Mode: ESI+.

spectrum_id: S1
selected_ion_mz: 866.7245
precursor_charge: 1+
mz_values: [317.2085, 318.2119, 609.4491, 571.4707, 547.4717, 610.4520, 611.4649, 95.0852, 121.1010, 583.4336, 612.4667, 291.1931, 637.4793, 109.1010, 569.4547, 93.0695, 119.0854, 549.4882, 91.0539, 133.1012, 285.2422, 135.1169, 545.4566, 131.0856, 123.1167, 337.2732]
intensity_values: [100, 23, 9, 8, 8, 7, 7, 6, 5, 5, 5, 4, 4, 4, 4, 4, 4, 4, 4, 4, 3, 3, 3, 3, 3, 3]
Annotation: Ion formula C55H96NO6+; adduct and structure open. It comes off at 1571 s.

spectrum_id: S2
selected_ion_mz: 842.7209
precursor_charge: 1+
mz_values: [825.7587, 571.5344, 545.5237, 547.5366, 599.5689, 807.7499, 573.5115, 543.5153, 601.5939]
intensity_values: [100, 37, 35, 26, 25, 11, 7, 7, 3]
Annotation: Ion formula C53H96NO6+; adduct and structure open. A better scan would help confirm this. Some main peaks are unassigned, so the spectrum may be mixed. It comes off at 1573 s.

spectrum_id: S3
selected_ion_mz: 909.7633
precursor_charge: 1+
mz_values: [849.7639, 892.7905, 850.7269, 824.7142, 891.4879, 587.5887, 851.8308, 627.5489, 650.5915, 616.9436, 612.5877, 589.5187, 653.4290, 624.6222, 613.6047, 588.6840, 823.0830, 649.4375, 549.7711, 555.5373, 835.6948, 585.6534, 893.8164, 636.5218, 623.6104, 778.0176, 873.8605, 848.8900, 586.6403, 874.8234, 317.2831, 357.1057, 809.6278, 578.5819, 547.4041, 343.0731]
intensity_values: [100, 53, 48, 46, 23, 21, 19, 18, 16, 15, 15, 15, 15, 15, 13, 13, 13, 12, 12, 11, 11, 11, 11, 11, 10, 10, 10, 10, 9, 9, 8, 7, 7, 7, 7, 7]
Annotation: Ion formula probably C57H101N2O6+. Another ion of the same compound would help confirm this. It comes off at 1591 s.

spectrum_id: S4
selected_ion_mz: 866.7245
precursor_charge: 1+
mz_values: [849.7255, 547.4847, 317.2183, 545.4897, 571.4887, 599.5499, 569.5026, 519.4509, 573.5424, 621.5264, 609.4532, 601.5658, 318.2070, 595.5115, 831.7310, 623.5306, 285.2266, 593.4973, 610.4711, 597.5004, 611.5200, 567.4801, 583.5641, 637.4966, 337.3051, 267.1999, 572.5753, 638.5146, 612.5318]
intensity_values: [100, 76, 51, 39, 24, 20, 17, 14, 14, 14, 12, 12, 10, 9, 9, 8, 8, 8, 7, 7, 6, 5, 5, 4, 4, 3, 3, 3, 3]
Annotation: Ion formula probably C55H96NO6+. A better scan would help confirm this. It comes off at 1572 s.

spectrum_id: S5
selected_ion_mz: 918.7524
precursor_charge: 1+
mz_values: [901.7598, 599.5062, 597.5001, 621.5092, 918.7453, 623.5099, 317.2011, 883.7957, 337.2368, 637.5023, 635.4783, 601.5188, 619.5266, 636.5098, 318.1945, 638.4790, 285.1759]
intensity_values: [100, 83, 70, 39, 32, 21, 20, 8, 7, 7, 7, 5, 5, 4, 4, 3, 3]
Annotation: Ion formula C59H100NO6+; adduct and structure open. It comes off at 1576 s.

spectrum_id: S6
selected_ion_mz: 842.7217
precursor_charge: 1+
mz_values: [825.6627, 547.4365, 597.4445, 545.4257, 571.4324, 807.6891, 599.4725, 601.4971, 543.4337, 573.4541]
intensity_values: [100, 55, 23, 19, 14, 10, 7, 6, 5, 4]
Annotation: Ion formula probably C53H96NO6+. A better scan would help confirm this. Some main peaks are unassigned, so the spectrum may be mixed. It comes off at 1583 s.

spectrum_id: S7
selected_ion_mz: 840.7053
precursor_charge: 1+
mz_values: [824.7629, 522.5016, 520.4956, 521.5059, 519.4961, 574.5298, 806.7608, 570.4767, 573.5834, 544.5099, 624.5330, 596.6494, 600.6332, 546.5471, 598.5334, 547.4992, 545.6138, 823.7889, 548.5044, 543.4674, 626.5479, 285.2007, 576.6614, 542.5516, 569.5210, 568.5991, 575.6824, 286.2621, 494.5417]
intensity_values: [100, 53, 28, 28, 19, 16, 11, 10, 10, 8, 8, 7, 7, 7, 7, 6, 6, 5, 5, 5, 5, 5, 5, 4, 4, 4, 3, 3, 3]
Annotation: Ion formula probably C53H94NO6+. It comes off at 1565 s.

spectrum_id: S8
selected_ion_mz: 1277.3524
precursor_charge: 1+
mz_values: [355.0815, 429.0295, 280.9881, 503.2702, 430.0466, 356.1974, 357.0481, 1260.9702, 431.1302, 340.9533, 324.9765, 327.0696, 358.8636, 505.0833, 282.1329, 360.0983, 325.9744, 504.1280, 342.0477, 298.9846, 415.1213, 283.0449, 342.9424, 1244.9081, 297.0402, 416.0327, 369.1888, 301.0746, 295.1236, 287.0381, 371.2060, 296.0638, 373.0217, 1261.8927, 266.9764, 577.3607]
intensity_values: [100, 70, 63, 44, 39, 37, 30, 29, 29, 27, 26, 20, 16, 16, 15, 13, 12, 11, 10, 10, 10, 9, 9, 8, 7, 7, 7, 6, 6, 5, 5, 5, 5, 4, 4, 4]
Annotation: Likely siloxane background ion. A better scan would help confirm this. (p = 0.93). It comes off at 1568 s.

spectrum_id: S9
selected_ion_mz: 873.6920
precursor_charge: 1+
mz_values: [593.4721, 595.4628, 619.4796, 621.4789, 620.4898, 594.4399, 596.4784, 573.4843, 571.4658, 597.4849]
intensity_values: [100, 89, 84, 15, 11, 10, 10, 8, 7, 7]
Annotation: Ion formula probably C55H94NaO6+. A better scan would help confirm this. It comes off at 1581 s.

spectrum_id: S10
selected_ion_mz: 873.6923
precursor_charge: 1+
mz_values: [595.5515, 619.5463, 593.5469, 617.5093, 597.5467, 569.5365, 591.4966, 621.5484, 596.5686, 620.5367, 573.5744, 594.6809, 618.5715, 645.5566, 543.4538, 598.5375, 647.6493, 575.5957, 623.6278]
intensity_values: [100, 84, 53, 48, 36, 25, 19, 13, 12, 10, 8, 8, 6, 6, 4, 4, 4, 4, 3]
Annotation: Ion formula C55H94NaO6+; adduct and structure open. A better scan would help confirm this. (p = 0.95). It comes off at 1590 s.
Peak formulas, by exact mass: 593.5469: C36H74NaO4+ | 597.5467: C37H73O5+ | 617.5093: C37H70NaO5+ | 619.5463: C43H71O2+ | 645.5566: C43H74NaO2+

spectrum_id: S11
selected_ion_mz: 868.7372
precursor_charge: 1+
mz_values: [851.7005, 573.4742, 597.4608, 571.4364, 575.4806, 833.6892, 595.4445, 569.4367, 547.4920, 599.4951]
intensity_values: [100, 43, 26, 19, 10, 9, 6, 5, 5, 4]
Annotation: Ion formula probably C55H98NO6+. It comes off at 1588 s.

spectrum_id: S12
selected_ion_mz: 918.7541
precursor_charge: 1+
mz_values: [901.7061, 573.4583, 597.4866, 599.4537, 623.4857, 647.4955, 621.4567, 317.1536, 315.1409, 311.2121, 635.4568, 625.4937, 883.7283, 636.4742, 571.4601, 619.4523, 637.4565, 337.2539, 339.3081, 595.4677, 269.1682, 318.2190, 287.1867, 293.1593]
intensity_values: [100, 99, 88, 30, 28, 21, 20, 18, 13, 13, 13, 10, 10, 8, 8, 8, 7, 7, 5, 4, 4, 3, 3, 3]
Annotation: Ion formula C59H100NO6+; adduct and structure open. A better scan would help confirm this. It comes off at 1586 s.

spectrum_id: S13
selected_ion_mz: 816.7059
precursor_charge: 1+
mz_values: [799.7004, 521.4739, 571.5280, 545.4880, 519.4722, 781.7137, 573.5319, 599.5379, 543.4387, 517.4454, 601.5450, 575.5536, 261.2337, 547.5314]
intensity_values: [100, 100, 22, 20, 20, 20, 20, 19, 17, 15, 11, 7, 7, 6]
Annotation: Ion formula probably C51H94NO6+. It comes off at 1579 s.

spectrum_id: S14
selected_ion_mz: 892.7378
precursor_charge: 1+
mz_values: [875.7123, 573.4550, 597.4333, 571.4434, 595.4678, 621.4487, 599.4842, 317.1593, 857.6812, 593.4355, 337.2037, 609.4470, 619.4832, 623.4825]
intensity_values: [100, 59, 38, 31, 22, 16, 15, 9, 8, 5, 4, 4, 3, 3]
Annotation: Ion formula probably C57H98NO6+. Likely class: Glycerolipids. (p = 0.87). It comes off at 1570 s.
Peak formulas, by exact mass: 573.4550: C39H59NO2+• | 621.4487: C40H61O5+ | 875.7123: C57H95O6+ (NH3 lost)

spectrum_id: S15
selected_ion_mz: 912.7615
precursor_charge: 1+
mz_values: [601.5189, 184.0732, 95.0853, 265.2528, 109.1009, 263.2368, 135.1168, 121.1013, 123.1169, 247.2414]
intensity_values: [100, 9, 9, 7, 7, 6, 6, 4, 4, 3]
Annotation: Ion formula probably C57H102NO7+. It comes off at 1579 s.
Peak formulas, by exact mass: 95.0853: C7H11+ | 109.1009: C8H13+ | 121.1013: C9H13+ | 135.1168: C10H15+ | 263.2368: C18H31O+ | 265.2528: C18H33O+ | 601.5189: C39H69O4+

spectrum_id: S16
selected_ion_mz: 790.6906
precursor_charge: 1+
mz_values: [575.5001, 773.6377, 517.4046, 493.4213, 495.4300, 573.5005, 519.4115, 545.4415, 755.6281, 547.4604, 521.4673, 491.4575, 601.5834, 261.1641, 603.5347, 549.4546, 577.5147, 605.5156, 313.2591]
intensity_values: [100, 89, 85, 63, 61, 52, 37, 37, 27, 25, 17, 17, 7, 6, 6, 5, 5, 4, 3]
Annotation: Ion formula probably C49H92NO6+. A better scan would help confirm this. It comes off at 1573 s.

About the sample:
Source: Homo sapiens
Mass spectrometer: LTQ Velos ETD
Material: blood plasma
Method: LC-MS/MS lipidomics positive mode
Clinical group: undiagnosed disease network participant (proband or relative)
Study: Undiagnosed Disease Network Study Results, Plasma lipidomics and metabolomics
